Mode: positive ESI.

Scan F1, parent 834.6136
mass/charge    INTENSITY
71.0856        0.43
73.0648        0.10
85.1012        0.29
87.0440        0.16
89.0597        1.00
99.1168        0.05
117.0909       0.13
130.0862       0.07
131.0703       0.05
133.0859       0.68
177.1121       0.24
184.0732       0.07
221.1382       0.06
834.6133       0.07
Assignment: [M+NH4]+ of C41H84O15; a weak lead is CCCCCCCCCCCCCOCCOCCOCCOCCOCCOCCOCCOCCOCCOCCOCCOCCOCCOCCO or something close to it. Observed at 7.1 min.
Candidates for C41H84O15 [M+NH4]+, with the chance of each: CCCCCCCCCCCCCOCCOCCOCCOCCOCCOCCOCCOCCOCCOCCOCCOCCOCCOCCO, p=37%; CC(C)CCCCCCCCCCOCCOCCOCCOCCOCCOCCOCCOCCOCCOCCOCCOCCOCCOCCO, p=5%; not listed, p=58%
Annotated peaks: 71.0856 C5H11+; 73.0648 C4H9O+; 85.1012 C6H13+; 87.0440 C4H7O2+; 89.0597 C4H9O2+; 99.1168 C7H15+; 117.0909 C6H13O2+; 131.0703 C6H11O3+; 133.0859 C6H13O3+; 177.1121 C8H17O4+; 221.1382 C10H21O5+; 834.6133 C41H88NO15+ precursor

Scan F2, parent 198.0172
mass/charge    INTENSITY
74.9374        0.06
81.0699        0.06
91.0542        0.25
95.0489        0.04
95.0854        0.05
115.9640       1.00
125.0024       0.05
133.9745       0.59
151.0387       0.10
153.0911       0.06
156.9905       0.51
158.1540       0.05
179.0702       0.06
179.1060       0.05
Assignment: Formula: undetermined. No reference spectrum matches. Observed at 7.2 min.

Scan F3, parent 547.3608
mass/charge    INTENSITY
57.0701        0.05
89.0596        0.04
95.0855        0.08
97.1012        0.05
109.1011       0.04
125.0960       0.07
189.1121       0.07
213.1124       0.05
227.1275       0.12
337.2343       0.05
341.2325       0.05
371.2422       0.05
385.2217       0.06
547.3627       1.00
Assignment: Best ion formula, uncertain: C30H52NaO7+. This spectrum alone may not be enough to confirm it. Observed at 7.3 min.
Annotated peaks: 57.0701 C4H9+; 95.0855 C7H11+; 97.1012 C7H13+; 109.1011 C8H13+; 189.1121 C9H17O4+; 213.1124 C11H17O4+; 227.1275 C12H19O4+; 337.2343 C18H34NaO4+; 341.2325 C19H33O5+; 371.2422 C20H35O6+; 385.2217 C20H33O7+; 547.3627 C30H52NaO7+ precursor

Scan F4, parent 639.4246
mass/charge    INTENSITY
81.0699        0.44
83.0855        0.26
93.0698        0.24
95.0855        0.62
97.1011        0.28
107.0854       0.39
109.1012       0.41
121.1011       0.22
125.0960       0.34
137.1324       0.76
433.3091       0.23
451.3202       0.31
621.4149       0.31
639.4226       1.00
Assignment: Neutral losses: H2O to 621.4149. Ranked ion formulas (unconfirmed): C39H59O7+ 0.90. Top candidate: [M+H]+ of C39H58O7. If C39H59O7+: fragments: 621.4149 C39H57O6+, 451.3202 C30H43O3+, 433.3091 C30H41O2+, 137.1324 C10H17+, 109.1012 C8H13+, 107.0854 C8H11+, 97.1011 C7H13+, 95.0855 C7H11+, 93.0698 C7H9+, 83.0855 C6H11+, 81.0699 C6H9+. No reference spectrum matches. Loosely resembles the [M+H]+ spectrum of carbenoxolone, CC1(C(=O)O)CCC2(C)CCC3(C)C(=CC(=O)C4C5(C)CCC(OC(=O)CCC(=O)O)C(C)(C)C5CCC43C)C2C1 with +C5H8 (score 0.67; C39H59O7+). Observed at 7.3 min.

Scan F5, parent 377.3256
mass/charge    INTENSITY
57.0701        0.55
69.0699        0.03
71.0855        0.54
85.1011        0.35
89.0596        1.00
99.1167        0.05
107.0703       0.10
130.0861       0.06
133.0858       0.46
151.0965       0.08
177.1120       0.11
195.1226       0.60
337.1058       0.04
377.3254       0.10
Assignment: [M+H]+ of C21H44O5; a weak lead is 2-[2-[2-(2-tridecoxyethoxy)ethoxy]ethoxy]ethanol, CCCCCCCCCCCCCOCCOCCOCCOCCO or something close to it. Likely class: Organooxygen compounds. Observed at 7.4 min.
Candidates for C21H44O5 [M+H]+, with the chance of each: 2-[2-[2-(2-tridecoxyethoxy)ethoxy]ethoxy]ethanol, CCCCCCCCCCCCCOCCOCCOCCOCCO, p=58%; not listed, p=42%
Annotated peaks: 57.0701 C4H9+; 71.0855 C5H11+; 85.1011 C6H13+; 99.1167 C7H15+; 107.0703 C4H11O3+; 151.0965 C6H15O4+; 195.1226 C8H19O5+; 377.3254 C21H45O5+ precursor

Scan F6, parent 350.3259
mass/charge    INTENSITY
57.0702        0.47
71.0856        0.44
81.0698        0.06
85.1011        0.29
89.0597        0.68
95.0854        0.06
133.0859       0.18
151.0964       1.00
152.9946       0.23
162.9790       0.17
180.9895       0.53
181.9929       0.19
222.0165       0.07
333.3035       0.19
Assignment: [M+NH4]+ of C19H40O4; a weak lead is 2-[2-(2-tridecoxyethoxy)ethoxy]ethanol, CCCCCCCCCCCCCOCCOCCOCCO or something close to it. Likely class: Organooxygen compounds. Observed at 7.4 min.
Candidates for C19H40O4 [M+NH4]+, with the chance of each: 2-[2-(2-tridecoxyethoxy)ethoxy]ethanol, CCCCCCCCCCCCCOCCOCCOCCO, p=55%; 2-[2-[2-(11-methyldodecoxy)ethoxy]ethoxy]ethanol, CC(C)CCCCCCCCCCOCCOCCOCCO, p=7%; not listed, p=38%
Annotated peaks: 57.0702 C4H9+; 71.0856 C5H11+; 81.0698 C6H9+; 85.1011 C6H13+; 95.0854 C7H11+; 151.0964 C6H15O4+

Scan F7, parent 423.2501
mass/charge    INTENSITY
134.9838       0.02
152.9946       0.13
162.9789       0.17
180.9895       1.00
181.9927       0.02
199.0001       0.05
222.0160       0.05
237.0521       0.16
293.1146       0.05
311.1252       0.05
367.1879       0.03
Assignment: Likely dibutyl 2-dibutoxyphosphorylbutanedioate, CCCCOC(=O)CC(C(=O)OCCCC)P(=O)(OCCCC)OCCCC (C20H39O7P, [M+H]+). Observed at 7.5 min.
Candidates for C20H39O7P [M+H]+, with the chance of each: dibutyl 2-dibutoxyphosphorylbutanedioate, CCCCOC(=O)CC(C(=O)OCCCC)P(=O)(OCCCC)OCCCC, p=75%; not listed, p=25%
Annotated peaks: 152.9946 C3H6O5P+; 162.9789 C4H4O5P+; 180.9895 C4H6O6P+; 199.0001 C4H8O7P+; 237.0521 C8H14O6P+; 293.1146 C12H22O6P+; 311.1252 C12H24O7P+

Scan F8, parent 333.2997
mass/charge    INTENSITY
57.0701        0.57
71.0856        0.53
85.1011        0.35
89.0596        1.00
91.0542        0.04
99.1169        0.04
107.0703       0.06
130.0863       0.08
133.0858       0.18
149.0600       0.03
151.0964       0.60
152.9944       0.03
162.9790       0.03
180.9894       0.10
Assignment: [M+H]+ of C19H40O4; a weak lead is 2-[2-(2-tridecoxyethoxy)ethoxy]ethanol, CCCCCCCCCCCCCOCCOCCOCCO or something close to it. Observed at 7.5 min.
Candidates for C19H40O4 [M+H]+, with the chance of each: 2-[2-(2-tridecoxyethoxy)ethoxy]ethanol, CCCCCCCCCCCCCOCCOCCOCCO, p=64%; 2-[2-[2-(11-methyldodecoxy)ethoxy]ethoxy]ethanol, CC(C)CCCCCCCCCCOCCOCCOCCO, p=4%; not listed, p=32%
Annotated peaks: 57.0701 C4H9+; 71.0856 C5H11+; 85.1011 C6H13+; 91.0542 C7H7+; 107.0703 C4H11O3+; 151.0964 C6H15O4+

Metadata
Instrument: Q Exactive
Run type: blank
Method: C18 positive ESI Q Exactive Plus
Title: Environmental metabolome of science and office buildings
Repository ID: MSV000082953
